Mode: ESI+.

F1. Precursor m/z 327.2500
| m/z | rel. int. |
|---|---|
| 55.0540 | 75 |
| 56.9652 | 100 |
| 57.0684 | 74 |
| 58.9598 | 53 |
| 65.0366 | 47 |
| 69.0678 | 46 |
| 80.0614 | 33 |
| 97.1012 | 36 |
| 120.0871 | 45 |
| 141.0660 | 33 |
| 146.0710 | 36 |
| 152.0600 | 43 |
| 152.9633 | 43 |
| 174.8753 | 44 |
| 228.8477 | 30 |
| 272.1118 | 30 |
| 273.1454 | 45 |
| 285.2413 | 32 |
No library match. Formula: undetermined. Low-mass fragments fit 97.1012 C7H13+, 55.0540 C4H7+. Observed at 12.3 min.

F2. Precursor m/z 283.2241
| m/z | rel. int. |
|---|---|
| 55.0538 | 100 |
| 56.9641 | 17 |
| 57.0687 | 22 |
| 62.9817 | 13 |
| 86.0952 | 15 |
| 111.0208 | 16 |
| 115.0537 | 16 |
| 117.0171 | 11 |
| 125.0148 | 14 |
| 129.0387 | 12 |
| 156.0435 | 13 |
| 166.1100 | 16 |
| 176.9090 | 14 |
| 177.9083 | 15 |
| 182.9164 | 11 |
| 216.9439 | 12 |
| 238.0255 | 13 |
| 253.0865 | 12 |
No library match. Formula: undetermined. Low-mass fragments fit 55.0538 C4H7+. Observed at 12.3 min.

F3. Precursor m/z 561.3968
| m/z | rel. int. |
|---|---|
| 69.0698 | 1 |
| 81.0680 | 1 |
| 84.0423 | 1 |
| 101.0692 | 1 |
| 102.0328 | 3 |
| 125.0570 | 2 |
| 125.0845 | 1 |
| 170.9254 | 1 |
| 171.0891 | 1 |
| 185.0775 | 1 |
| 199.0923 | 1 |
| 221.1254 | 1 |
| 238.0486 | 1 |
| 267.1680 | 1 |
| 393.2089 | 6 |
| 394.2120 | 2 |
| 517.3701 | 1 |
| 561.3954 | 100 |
Likely Octaethylene glycol monododecyl ether, CCCCCCCCCCCCOCCOCCOCCOCCOCCOCCOCCOCCO or a close isomer (C28H58O9, [M+Na]+). (p = 0.72). Observed at 12.9 min.
Structure candidates for C28H58O9 [M+Na]+, most likely first: Octaethylene glycol monododecyl ether, CCCCCCCCCCCCOCCOCCOCCOCCOCCOCCOCCOCCO (0.72); none of these (0.28)
Fragment ions: 69.0698 C5H9+; 125.0570 C5H10NaO2+; 185.0775 C7H14NaO4+; 393.2089 C16H34NaO9+; 517.3701 C26H54NaO8+ loss of C2H4O; 561.3954 C28H58NaO9+ (precursor)

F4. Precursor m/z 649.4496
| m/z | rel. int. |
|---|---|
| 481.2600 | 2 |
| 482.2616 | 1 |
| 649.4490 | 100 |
Tentative composition C32H66NaO11+. (p = 0.51). Observed at 12.7 min.
Structure candidates for C32H66O11 [M+Na]+, most likely first: CCCCCCCCCCCCOCCOCCOCCOCCOCCOCCOCCOCCOCCOCCO (0.39); none of these (0.61)
Fragment ions: 481.2600 C20H42NaO11+; 649.4490 C32H66NaO11+ (precursor)

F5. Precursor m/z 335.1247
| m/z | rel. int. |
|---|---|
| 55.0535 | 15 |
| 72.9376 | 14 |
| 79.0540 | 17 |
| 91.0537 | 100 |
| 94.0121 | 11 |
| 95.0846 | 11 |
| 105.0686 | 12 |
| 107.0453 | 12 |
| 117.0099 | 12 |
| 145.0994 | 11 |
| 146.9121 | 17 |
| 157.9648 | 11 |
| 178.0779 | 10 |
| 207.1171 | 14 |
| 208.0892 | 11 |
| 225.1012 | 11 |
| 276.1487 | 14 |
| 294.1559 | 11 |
Tentative composition C19H20NaO4+. (p = 0.57). Observed at 12.2 min.
Fragment ions: 55.0535 C4H7+; 79.0540 C6H7+; 91.0537 C7H7+; 95.0846 C7H11+; 178.0779 C14H10+•; 207.1171 C16H15+

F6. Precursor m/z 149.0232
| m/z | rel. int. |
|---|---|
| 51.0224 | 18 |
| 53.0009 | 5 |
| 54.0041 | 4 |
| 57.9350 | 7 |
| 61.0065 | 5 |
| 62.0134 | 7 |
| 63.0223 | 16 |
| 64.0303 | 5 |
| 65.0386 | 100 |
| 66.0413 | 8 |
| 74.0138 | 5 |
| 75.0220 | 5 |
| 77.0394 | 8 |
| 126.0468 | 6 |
The ion is C8H5O3+. A better scan would help confirm this. (p = 0.98). Observed at 12.6 min.
Fragment ions: 51.0224 C4H3+ loss of C4H2O3; 63.0223 C5H3+ loss of C3H2O3; 65.0386 C5H5+ loss of C3O3; 77.0394 C6H5+ loss of C2O3

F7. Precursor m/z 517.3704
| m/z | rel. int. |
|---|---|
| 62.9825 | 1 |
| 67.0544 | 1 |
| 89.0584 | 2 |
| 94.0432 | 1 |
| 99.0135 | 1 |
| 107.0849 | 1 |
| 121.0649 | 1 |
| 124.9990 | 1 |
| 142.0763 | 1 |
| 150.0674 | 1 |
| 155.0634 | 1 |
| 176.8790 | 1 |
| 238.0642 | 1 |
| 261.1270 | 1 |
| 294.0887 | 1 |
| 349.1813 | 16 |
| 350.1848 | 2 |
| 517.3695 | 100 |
Tentative composition C26H54NaO8+. Class: Organooxygen compounds. (p = 0.69). Observed at 12.9 min.
Structure candidates for C26H54O8 [M+Na]+, most likely first: Dodecylheptaglycol, CCCCCCCCCCCCOCCOCCOCCOCCOCCOCCOCCO (0.43); CCCCCCCCCCCCOCCOCCOCCOCCOCC(O)OCCOCC (0.04); none of these (0.53)
Fragment ions: 67.0544 C5H7+; 107.0849 C8H11+; 121.0649 C8H9O+; 349.1813 C14H30NaO8+; 517.3695 C26H54NaO8+ (precursor)

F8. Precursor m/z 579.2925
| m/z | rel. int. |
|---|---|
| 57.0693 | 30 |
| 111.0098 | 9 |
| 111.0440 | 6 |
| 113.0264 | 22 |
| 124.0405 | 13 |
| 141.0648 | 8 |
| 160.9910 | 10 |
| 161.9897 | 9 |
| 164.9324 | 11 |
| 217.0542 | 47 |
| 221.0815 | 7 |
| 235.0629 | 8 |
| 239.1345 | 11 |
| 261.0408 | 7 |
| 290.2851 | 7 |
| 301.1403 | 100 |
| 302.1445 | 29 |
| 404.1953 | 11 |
Tentative composition C32H44NaO8+. A better scan would help confirm this. (p = 0.87). Observed at 12.4 min.
Fragment ions: 57.0693 C4H9+; 111.0440 C6H7O2+; 221.0815 C12H13O4+; 301.1403 C16H22NaO4+; 404.1953 C24H29NaO4+•

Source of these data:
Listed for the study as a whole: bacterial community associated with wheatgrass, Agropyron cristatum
Acquired on: Agilent iFunnel 6550 Q-ToF LC/MS System
Study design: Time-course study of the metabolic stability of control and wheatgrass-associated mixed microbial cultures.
Sample metadata: material: mixed microbial culture
Title: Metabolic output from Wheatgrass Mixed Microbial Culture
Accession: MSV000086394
